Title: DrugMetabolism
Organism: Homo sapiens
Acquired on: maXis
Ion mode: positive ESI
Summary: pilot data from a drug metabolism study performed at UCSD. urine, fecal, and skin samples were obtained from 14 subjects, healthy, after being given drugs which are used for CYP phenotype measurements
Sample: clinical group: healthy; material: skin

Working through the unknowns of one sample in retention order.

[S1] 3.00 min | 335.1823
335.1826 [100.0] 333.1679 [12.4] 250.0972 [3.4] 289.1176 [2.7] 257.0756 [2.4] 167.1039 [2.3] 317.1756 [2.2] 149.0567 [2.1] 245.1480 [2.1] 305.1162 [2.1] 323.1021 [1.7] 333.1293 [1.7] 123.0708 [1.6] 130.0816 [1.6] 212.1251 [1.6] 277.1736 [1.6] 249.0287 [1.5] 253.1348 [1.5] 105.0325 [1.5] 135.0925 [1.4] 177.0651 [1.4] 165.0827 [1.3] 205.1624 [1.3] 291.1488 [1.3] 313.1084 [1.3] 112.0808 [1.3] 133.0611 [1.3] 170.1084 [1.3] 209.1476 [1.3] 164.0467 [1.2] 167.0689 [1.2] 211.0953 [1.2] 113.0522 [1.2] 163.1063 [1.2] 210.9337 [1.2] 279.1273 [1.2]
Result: Best ion formula, uncertain: C17H28NaO5+. This ion alone may not settle the call.

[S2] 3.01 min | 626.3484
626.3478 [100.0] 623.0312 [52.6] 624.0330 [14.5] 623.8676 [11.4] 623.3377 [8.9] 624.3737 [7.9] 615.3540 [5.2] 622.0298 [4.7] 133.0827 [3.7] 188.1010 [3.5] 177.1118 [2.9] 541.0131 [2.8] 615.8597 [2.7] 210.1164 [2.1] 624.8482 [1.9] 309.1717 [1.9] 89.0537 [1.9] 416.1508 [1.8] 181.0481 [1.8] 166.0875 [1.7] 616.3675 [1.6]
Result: Best ion formula, uncertain: C32H52NO11+. This scan alone may not settle the call.

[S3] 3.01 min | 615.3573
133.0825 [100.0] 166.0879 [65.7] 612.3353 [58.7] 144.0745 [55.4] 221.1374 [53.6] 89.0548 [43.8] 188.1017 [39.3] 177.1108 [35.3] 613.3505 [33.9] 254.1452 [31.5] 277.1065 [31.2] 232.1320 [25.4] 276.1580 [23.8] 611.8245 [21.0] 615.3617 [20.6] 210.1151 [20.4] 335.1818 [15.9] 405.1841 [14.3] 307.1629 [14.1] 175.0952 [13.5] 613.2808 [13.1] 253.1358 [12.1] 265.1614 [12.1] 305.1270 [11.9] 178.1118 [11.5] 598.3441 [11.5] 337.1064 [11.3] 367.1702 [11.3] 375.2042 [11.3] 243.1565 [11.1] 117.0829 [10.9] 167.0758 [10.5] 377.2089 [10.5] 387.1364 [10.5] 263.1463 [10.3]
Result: Best ion formula, uncertain: C34H51N2O8+. This ion alone may not settle the call.

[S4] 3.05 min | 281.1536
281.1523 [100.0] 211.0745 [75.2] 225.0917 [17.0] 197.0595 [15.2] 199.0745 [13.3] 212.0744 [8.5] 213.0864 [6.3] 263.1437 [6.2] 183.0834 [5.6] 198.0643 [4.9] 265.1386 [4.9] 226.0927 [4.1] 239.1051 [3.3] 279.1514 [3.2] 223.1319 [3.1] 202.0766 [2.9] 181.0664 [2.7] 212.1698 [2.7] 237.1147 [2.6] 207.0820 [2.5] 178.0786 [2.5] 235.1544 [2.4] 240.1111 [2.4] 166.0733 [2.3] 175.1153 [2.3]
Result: Likely formula C19H20O2 ([M+H]+, ion C19H21O2+).
Chance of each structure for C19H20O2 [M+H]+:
- Oc1ccc2cc1-c1cc(ccc1O)CCCC=CCC2 (in silico) (0.07)
- Oc1ccc2cc1Oc1ccc(cc1)CCCC=CCC2 (0.04)
- none of these (0.89)
Peaks:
- 281.1523 C19H21O2+ (precursor)
- 263.1437 C19H19O+ (loss of H2O)
- 239.1051 C16H15O2+ (loss of C3H6)
- 225.0917 C15H13O2+ (loss of C4H8)
- 211.0745 C14H11O2+ (loss of C5H10)
- 199.0745 C13H11O2+ (loss of C6H10)
- 197.0595 C13H9O2+ (loss of C6H12)

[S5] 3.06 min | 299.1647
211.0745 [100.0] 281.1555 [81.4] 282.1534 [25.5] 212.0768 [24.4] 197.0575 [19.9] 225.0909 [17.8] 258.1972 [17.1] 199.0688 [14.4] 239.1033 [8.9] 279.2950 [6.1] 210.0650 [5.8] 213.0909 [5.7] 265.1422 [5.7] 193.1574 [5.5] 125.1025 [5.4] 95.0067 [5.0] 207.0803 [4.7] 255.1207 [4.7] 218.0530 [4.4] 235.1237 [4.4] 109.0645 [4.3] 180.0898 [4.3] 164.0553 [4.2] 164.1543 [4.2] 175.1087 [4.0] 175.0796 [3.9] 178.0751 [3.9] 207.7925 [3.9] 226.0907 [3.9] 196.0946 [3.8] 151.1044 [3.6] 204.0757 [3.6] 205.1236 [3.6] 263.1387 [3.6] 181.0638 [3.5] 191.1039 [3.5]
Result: The ion is C19H23O3+. This scan alone may not settle the call.

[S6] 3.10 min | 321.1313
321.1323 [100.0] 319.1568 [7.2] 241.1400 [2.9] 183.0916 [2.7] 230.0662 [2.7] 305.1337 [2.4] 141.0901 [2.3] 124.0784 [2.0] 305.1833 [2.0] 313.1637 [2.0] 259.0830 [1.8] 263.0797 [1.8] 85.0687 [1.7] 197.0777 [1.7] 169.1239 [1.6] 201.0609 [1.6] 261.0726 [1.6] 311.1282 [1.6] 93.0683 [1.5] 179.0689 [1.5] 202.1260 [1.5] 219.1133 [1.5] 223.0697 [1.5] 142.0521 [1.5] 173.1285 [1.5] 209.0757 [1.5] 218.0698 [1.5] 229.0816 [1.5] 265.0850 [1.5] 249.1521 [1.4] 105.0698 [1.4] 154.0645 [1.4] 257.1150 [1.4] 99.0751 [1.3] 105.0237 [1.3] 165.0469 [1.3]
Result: Best ion formula, uncertain: C15H22NaO6+. The call may need more than this one scan.

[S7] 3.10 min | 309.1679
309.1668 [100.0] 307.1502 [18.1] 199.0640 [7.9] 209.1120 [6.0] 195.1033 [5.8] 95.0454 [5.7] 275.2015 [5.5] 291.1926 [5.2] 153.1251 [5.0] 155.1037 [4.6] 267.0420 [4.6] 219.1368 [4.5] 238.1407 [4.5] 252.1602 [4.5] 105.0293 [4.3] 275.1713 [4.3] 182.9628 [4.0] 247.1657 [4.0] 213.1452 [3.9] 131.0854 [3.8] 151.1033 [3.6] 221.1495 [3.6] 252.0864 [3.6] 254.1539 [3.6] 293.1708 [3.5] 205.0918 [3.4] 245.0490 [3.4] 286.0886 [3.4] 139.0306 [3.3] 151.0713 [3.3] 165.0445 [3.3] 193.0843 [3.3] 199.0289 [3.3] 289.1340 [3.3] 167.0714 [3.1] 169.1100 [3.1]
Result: Small ions: 131.0854 C10H11+.

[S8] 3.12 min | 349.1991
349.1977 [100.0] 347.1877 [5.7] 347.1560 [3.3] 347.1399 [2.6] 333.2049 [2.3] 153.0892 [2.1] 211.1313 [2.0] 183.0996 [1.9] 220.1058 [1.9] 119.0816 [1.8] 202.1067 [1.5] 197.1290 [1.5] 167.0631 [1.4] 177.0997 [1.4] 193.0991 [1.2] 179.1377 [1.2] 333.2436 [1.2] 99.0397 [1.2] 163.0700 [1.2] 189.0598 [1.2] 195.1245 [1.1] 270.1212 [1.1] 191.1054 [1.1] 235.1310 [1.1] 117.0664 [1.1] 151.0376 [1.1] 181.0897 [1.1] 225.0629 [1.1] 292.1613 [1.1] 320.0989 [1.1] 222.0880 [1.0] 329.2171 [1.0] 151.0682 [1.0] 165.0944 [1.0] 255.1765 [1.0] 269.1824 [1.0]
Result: Best ion formula, uncertain: C20H29O5+. This scan alone may not settle the call.

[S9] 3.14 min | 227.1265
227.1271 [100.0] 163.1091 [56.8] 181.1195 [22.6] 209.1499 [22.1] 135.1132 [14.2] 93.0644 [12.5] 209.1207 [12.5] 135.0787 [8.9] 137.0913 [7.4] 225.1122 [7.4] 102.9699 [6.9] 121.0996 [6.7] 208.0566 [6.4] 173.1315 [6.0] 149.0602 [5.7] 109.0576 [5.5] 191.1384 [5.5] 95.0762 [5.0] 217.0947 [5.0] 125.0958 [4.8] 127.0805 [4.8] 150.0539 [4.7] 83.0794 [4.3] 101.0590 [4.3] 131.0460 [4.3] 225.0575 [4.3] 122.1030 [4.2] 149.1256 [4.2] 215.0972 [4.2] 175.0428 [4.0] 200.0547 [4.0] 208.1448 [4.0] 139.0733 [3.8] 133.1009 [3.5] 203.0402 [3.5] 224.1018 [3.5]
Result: The ion is C12H19O4+. This scan alone may not settle the call.

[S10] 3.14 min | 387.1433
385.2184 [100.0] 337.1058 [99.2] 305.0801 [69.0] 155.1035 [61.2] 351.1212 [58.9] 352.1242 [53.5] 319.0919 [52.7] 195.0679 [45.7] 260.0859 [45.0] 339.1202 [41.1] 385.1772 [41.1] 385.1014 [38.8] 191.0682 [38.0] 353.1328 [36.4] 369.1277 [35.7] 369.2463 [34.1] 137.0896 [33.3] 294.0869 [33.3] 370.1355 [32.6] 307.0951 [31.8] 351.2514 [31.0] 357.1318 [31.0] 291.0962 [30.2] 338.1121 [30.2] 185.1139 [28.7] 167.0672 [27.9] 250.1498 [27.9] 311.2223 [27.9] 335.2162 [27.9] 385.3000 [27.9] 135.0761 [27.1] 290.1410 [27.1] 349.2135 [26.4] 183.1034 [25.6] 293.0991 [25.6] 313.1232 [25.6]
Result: Best ion formula, uncertain: C21H23O7+.

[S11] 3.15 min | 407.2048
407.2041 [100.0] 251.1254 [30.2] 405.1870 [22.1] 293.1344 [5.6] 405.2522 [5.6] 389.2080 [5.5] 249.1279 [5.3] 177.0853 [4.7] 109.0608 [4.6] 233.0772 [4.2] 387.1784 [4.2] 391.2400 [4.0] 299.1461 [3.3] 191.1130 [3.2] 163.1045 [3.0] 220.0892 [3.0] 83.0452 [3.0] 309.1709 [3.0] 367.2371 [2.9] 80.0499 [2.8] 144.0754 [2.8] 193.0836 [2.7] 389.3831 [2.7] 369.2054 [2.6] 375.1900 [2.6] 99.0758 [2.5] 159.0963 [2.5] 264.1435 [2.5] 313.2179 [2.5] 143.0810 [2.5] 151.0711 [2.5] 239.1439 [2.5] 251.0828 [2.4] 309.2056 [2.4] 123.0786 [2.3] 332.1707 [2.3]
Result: Best ion formula, uncertain: C22H31O7+. This scan alone may not settle the call.

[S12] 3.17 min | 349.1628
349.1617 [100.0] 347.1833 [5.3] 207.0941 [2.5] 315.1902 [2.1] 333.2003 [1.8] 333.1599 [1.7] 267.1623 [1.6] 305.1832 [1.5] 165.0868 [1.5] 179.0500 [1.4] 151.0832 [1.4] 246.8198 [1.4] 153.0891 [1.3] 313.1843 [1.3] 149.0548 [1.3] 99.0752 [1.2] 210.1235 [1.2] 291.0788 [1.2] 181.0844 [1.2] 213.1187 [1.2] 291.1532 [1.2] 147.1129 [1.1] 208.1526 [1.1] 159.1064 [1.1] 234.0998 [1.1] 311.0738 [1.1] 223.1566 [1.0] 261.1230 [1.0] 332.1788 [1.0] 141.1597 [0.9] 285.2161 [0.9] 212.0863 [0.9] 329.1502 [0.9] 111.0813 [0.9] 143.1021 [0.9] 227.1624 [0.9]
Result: Neutral losses: HCl to 313.1843. Small ions: 111.0813 C7H11O+.

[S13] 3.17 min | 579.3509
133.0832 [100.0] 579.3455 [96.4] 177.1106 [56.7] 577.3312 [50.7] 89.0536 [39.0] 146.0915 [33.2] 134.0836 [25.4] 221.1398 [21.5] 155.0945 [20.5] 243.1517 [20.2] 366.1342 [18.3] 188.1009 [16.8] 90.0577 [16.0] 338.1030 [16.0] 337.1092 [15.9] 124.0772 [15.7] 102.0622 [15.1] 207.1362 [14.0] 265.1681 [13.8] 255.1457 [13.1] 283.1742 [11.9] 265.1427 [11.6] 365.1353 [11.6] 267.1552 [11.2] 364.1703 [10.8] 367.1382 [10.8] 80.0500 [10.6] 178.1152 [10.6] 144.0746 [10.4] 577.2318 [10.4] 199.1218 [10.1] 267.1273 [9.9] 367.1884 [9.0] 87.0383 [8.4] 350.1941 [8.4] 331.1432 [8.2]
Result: Small ions: 144.0746 C5H10N3O2+, 80.0500 C5H6N+.

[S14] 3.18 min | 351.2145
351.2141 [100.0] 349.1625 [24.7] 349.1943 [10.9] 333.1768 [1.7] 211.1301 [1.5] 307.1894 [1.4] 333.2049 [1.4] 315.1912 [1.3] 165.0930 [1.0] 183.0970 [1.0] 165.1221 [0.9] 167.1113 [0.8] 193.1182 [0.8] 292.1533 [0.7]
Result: Best ion formula, uncertain: C18H32NaO5+.

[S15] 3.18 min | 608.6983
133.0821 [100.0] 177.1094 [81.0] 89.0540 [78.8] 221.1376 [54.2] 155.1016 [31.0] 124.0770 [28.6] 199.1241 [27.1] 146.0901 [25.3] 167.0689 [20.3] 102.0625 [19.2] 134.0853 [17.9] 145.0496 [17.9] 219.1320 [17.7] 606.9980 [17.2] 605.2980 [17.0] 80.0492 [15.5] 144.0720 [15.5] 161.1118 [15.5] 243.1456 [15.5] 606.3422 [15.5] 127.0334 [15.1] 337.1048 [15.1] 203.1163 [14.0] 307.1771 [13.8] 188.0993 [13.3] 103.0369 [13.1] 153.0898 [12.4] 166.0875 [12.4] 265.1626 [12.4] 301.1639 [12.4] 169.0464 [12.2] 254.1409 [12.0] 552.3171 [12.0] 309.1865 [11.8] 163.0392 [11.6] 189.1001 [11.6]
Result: Small ions: 146.0901 C5H12N3O2+, 103.0369 C4H7O3+.

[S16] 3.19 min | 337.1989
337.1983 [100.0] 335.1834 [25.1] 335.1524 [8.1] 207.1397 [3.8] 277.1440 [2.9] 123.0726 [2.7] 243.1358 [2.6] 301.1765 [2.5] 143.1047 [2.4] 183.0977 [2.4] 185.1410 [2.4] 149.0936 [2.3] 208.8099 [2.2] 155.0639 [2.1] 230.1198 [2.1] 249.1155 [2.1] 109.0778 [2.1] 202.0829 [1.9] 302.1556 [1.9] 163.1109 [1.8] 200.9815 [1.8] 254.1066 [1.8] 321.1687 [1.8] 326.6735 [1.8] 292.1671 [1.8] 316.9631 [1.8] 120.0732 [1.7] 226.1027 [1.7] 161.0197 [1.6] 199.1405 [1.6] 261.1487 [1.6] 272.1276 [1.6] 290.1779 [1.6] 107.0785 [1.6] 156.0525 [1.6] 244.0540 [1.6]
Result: Best ion formula, uncertain: C17H30NaO5+. The call may need more than this one scan.
